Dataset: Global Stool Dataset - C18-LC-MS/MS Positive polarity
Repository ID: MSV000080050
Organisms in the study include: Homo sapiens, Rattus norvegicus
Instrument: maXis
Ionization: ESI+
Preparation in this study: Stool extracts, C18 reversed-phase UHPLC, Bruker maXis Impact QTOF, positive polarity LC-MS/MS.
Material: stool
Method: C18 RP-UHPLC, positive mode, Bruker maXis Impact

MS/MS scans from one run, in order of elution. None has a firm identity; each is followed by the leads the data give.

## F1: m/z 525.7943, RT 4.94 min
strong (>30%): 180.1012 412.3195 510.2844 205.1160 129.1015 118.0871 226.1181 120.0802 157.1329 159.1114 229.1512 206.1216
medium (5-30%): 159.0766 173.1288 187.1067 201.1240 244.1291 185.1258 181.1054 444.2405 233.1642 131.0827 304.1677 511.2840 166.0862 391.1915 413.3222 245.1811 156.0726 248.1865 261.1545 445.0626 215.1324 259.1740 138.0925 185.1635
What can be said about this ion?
Low-mass fragments fit 120.0802 C8H10N+, 118.0871 C5H12NO2+. Often a marker: 120.0802 (phenylalanine immonium); isomers are possible.

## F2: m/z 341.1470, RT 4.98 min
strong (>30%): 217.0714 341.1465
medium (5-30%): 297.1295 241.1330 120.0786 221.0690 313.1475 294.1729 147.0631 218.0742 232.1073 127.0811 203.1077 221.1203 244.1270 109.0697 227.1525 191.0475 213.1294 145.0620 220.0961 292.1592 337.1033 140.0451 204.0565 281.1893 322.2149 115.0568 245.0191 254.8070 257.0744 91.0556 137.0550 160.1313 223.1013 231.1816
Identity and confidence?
Best ion formula, uncertain: C17H22N2NaO4+.

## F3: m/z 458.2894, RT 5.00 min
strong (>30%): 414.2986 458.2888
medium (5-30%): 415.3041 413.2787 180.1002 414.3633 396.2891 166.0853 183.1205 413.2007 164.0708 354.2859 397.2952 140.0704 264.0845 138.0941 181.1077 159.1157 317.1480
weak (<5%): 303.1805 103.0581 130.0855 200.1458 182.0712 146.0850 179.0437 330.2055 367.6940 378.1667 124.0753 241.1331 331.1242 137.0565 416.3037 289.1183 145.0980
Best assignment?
Best ion formula, uncertain: C27H40NO5+. Estimated probability 0.55.
Peak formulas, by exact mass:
  124.0753 = C7H10NO+
  130.0855 = C6H12NO2+
  140.0704 = C7H10NO2+
  159.1157 = C12H15+
  164.0708 = C9H10NO2+
  166.0853 = C9H12NO2+
  180.1002 = C10H14NO2+
  181.1077 = C7H17O5+
  264.0845 = C13H14NO5+
  330.2055 = C20H28NO3+
  396.2891 = C26H38NO2+ loss of CH2O3
  414.2986 = C26H40NO3+ loss of CO2
  458.2888 = C27H40NO5+ precursor

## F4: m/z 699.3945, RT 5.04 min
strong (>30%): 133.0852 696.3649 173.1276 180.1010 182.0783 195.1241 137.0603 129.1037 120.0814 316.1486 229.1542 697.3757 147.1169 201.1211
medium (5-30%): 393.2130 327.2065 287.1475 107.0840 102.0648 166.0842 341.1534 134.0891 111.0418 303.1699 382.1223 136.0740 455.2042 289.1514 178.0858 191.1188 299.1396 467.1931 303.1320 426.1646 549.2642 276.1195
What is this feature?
Low-mass fragments fit 147.1169 C11H15+, 120.0814 C8H10N+, 102.0648 C3H8N3O+. Often a marker: 120.0814 (phenylalanine immonium); isomers are possible.

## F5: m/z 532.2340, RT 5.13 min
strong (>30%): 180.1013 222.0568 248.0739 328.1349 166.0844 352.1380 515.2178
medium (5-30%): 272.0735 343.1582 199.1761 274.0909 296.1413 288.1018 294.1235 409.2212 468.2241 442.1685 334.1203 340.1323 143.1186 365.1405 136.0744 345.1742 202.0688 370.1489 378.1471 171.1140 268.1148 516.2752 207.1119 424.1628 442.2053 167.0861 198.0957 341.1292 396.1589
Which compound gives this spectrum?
Low-mass fragments fit 143.1186 C7H15N2O+.

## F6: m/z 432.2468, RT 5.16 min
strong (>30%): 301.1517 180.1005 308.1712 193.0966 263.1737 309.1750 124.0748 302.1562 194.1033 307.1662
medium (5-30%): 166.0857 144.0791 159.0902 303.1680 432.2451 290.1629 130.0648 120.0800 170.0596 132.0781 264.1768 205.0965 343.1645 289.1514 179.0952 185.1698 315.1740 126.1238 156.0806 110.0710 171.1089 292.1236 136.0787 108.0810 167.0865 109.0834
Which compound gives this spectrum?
Low-mass fragments fit 156.0806 C11H10N+, 130.0648 C9H8N+, 108.0810 C7H10N+. Often a marker: 130.0648 (indole methylene); isomers are possible.

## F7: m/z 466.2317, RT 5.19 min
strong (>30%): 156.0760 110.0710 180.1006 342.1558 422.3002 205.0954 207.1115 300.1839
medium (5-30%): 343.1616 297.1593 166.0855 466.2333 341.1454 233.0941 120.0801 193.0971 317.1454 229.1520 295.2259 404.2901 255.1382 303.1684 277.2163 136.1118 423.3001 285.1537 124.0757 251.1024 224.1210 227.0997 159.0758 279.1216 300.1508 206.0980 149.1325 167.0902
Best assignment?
Low-mass fragments fit 149.1325 C11H17+, 136.1118 C9H14N+, 120.0801 C8H10N+. Often a marker: 120.0801 (phenylalanine immonium); isomers are possible.

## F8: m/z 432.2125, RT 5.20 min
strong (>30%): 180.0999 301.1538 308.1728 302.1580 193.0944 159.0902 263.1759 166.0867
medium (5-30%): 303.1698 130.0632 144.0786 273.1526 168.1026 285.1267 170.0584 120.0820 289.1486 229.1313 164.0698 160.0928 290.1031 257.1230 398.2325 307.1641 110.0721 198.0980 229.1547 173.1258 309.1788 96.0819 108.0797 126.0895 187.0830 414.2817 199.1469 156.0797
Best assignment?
Losses from the precursor: C5H7NO3 to 303.1698, C8H13NO5 to 229.1313. Candidate ion formulas, none certain: C22H30N3O6+ (92% of fragment height).

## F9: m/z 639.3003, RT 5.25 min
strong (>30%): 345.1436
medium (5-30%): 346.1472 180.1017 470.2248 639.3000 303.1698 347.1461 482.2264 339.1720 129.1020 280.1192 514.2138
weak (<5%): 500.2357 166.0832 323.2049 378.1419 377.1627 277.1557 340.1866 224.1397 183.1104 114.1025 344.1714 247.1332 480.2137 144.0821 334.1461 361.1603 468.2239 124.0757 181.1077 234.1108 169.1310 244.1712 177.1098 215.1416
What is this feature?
Ion C33H43N4O9+, likely [M+H]+ of C33H42N4O9; structure open. This scan alone may not settle the call. Estimated probability 0.79.
Peak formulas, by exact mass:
  114.1025 = C5H12N3+
  129.1020 = C6H13N2O+
  180.1017 = C10H14NO2+
  224.1397 = C11H18N3O2+
  247.1332 = C15H19O3+
  277.1557 = C15H21N2O3+
  303.1698 = C17H23N2O3+
  340.1866 = C16H26N3O5+
  344.1714 = C16H26NO7+
  345.1436 = C18H21N2O5+
  377.1627 = C21H21N4O3+
  378.1419 = C21H20N3O4+
  482.2264 = C26H32N3O6+
  500.2357 = C26H34N3O7+
  514.2138 = C26H32N3O8+
  639.3000 = C33H43N4O9+ precursor

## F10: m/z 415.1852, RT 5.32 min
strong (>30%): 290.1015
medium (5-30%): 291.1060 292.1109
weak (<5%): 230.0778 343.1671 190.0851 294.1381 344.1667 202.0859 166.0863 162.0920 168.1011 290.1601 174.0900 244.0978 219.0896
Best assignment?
Best ion formula, uncertain: C22H27N2O6+. Estimated probability 0.50.
Peak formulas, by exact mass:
  290.1015 = C15H16NO5+

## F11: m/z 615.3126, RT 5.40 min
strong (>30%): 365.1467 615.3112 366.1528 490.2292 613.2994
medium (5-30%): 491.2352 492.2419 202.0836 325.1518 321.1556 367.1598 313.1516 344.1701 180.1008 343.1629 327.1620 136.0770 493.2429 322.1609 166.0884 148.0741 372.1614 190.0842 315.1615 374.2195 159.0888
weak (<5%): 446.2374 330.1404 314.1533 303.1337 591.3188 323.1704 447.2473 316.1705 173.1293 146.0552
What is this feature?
[M+Na]+ of C33H44N4O6; best candidate, uncertain: Urobilinogen, CCC1=C(C)C(Cc2[nH]c(Cc3[nH]c(CC4NC(=O)C(C)=C4CC)c(C)c3CCC(=O)O)c(CCC(=O)O)c2C)NC1=O. Estimated probability 0.60.
Peak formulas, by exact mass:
  159.0888 = C8H12N2Na+
  180.1008 = C10H14NO2+
  190.0842 = C9H13NNaO2+
  202.0836 = C10H13NNaO2+
  330.1404 = C15H21N3NaO4+
  372.1614 = C24H22NO3+
  491.2352 = C32H31N2O3+
  492.2419 = C26H35N3NaO5+
  591.3188 = C33H43N4O6+ loss of HNa
  615.3112 = C33H44N4NaO6+ precursor
Chance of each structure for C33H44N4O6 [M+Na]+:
  Urobilinogen, CCC1=C(C)C(Cc2[nH]c(Cc3[nH]c(CC4NC(=O)C(C)=C4CC)c(C)c3CCC(=O)O)c(CCC(=O)O)c2C)NC1=O: 0.60
  CCC1=C(C)C(Cc2[nH]c(Cc3[nH]c(CC4NC(=O)C(CC)=C4C)c(C)c3CCC(=O)O)c(CCC(=O)O)c2C)NC1=O: 0.05
  none of these: 0.35

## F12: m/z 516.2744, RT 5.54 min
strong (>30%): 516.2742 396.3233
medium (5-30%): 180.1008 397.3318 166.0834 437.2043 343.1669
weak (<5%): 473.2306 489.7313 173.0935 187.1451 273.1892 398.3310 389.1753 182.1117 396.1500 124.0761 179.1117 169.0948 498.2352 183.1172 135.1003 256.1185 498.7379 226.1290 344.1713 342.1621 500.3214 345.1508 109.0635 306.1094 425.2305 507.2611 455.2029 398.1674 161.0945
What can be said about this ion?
Ion C27H43NNaO5S+, likely [M+Na]+ of C27H43NO5S; structure open. This ion alone may not settle the call. Estimated probability 0.76.
Peak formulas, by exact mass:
  109.0635 = C7H9O+
  124.0761 = C7H10NO+
  135.1003 = C6H15O3+
  166.0834 = C7H13NNaO2+
  173.0935 = C10H14NaO+
  180.1008 = C10H14NO2+
  256.1185 = C12H18NO5+
  273.1892 = C15H29O2S+
  343.1669 = C19H28NaO2S+
  396.3233 = C25H43NNaO+
  473.2306 = C25H38NaO5S+ loss of C2H5N
  516.2742 = C27H43NNaO5S+ precursor

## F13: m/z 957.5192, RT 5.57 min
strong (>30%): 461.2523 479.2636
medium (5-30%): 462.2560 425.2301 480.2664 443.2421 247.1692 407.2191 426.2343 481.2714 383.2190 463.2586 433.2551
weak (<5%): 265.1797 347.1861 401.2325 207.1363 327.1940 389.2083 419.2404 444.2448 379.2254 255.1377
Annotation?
Best ion formula, uncertain: C52H77O16+. Estimated probability 0.78.
Peak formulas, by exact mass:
  247.1692 = C16H23O2+
  265.1797 = C16H25O3+
  347.1861 = C20H27O5+
  383.2190 = C24H31O4+
  407.2191 = C26H31O4+
  425.2301 = C26H33O5+
  433.2551 = C25H37O6+
  443.2421 = C26H35O6+
  461.2523 = C26H37O7+
  479.2636 = C26H39O8+

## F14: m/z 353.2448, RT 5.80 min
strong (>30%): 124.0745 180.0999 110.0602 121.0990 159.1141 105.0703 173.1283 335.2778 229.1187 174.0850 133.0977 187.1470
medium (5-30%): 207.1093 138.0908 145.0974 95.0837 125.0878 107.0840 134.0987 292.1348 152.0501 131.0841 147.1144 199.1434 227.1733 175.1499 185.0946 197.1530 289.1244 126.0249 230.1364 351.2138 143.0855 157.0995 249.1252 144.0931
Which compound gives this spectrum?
Best ion formula, uncertain: C24H33O2+. This scan alone may not settle the call. Much of the strong signal is not assigned to this ion.

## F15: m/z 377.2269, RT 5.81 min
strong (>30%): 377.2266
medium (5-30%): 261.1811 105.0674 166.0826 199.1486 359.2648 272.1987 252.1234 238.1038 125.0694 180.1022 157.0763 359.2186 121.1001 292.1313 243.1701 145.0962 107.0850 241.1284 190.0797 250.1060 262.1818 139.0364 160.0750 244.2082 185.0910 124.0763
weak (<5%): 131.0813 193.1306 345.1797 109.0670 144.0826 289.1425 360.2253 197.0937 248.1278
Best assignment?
Low-mass fragments fit 145.0962 C6H13N2O2+, 124.0763 C7H10NO+, 107.0850 C8H11+.
